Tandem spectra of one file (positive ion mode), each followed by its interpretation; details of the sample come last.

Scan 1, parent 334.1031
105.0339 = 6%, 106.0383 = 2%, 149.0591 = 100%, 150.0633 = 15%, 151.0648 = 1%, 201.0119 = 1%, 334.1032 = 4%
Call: Ranked ion formulas (unconfirmed): C15H16N3O6+, score 0.71. The first would be C15H15N3O6 as [M+H]+. Assuming C15H16N3O6+: peaks explained: 149.0591 C9H9O2+, 105.0339 C7H5O+. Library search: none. Eluted at 62 s.

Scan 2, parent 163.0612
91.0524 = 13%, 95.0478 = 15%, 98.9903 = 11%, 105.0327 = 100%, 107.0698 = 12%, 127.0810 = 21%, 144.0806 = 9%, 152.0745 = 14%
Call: Likely formula C7H6N4O ([M+H]+, ion C7H7N4O+). Eluted at 77 s.

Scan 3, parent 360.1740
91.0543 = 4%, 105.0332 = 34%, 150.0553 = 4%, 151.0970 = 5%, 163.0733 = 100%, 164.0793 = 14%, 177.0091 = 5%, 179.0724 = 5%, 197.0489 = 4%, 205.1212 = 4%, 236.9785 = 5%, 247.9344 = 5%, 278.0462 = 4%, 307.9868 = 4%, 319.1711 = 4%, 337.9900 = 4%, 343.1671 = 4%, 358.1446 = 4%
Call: Ranked ion formulas (unconfirmed): C19H26N3O2S+, score 0.12. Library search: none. Eluted at 99 s.

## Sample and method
Sample origin: Homo sapiens
Acquired on: impact
Study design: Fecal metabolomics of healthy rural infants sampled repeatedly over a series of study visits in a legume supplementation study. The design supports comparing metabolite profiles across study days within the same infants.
Extract: ethanol-water (9:1)
Clinical group: healthy
Material: feces
Time: day 12
Method: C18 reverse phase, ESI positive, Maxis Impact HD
Study: Malawi Legume Study
